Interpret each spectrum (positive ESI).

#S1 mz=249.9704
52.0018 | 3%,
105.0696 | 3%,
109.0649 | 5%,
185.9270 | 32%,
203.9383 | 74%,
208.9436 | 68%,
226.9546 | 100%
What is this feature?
Likely inorganic or metal-containing ion. It comes off at 243 s.

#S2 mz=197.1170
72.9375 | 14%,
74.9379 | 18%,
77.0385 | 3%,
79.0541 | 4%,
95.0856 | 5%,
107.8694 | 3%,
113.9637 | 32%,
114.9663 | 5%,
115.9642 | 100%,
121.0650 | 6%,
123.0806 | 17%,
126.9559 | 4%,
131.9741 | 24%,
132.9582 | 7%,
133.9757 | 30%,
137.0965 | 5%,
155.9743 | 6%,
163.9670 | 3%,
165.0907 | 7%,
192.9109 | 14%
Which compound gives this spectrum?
Likely inorganic or metal-containing ion. It comes off at 250 s.

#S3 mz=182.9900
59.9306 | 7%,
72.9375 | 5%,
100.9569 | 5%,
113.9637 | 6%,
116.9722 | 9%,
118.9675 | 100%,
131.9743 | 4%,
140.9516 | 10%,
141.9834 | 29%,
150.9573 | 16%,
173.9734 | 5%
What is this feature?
Likely inorganic or metal-containing ion. It comes off at 251 s.

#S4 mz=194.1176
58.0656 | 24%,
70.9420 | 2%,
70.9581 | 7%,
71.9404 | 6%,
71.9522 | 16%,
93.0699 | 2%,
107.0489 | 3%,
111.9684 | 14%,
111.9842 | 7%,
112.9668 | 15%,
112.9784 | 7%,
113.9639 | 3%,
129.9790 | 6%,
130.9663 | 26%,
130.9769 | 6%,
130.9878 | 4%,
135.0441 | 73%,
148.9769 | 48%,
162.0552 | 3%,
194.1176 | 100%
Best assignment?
[M]+ of C11H16NO2; best candidate, uncertain: (4-carboxyphenyl)methyl-trimethylazanium, C[N+](C)(C)Cc1ccc(C(=O)O)cc1. It comes off at 254 s.

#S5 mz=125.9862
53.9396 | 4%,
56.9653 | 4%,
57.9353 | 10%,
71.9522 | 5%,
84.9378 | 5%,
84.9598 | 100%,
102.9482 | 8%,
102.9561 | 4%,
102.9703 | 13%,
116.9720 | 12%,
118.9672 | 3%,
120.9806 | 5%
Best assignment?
Likely inorganic or metal-containing ion. It comes off at 255 s.

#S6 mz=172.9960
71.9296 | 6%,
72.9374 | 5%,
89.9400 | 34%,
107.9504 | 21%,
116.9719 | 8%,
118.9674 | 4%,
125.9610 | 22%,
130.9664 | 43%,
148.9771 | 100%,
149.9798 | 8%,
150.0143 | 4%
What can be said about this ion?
Likely inorganic or metal-containing ion. It comes off at 258 s.

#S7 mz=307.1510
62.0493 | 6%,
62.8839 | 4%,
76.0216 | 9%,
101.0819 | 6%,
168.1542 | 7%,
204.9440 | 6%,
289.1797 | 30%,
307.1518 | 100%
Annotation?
Tentative composition C15H24NaO5+. This ion alone may not settle the call. It comes off at 260 s.

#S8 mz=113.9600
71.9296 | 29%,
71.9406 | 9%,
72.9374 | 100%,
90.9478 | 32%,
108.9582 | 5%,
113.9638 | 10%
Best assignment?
Likely inorganic or metal-containing ion. It comes off at 260 s.

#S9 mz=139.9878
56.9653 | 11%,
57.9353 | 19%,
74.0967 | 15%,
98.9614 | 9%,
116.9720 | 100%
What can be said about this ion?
Likely inorganic or metal-containing ion. It comes off at 261 s.

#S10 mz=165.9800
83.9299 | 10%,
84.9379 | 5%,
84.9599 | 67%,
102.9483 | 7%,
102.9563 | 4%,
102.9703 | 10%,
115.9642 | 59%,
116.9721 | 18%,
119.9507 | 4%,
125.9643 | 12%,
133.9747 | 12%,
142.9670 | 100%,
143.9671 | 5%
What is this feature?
Likely inorganic or metal-containing ion. It comes off at 261 s.

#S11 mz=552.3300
86.0968 | 19% = C5H12N+,
104.1070 | 58% = C5H14NO+,
123.9209 | 4%,
184.0733 | 100% = C5H15NO4P+,
436.8784 | 5%
Annotation?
Tentatively the lipid LPC 18:2;O2 (C26H50NO9P, [M+H]+). It comes off at 262 s.

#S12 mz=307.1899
51.9505 | 4%,
55.9350 | 7%,
69.9290 | 5%,
73.0343 | 6%,
220.9067 | 11%,
277.7749 | 6%,
289.1791 | 100% = C18H25O3+ loss of H2O,
307.1907 | 50% = precursor
Identity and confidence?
Composition C18H27O4+; not identified further. This scan alone may not settle the call. It comes off at 265 s.

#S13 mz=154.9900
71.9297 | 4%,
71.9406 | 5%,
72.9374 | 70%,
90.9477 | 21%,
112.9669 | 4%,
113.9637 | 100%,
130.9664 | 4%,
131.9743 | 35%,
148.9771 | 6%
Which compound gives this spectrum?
Likely inorganic or metal-containing ion. It comes off at 267 s.

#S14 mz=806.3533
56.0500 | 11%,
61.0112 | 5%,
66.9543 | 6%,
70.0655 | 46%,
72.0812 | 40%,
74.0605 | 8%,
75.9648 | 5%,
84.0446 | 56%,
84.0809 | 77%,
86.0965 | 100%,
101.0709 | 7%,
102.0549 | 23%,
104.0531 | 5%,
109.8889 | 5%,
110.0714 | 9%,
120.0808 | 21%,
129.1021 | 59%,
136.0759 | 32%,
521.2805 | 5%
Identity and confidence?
Fragments with one fitting formula: 136.0759 C8H10NO+, 129.1021 C6H13N2O+, 120.0808 C8H10N+, 110.0714 C5H8N3+, 102.0549 C4H8NO2+, 101.0709 C4H9N2O+, 86.0965 C5H12N+, 84.0809 C5H10N+, 84.0446 C4H6NO+, 74.0605 C3H8NO+, 72.0812 C4H10N+, 70.0655 C4H8N+, 56.0500 C3H6N+. Often a marker: 136.0759 (tyrosine immonium), 120.0808 (phenylalanine immonium), 86.0965 (leucine or isoleucine immonium); isomers are possible. It comes off at 269 s.

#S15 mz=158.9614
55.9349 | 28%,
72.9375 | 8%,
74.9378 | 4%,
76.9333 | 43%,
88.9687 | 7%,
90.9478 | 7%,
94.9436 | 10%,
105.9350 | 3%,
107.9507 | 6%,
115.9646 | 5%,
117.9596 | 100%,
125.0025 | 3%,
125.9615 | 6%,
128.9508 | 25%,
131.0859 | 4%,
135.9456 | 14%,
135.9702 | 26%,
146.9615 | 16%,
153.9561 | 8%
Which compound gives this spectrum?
Likely inorganic or metal-containing ion. It comes off at 273 s.

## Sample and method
Organism or sample type: Mus musculus
Acquired on: Q Exactive
Method: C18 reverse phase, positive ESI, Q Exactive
Extract: methanol-water (1:1)
Material: uterus
Sex: female
Study: ABX 3D Mouse Plates 17-21
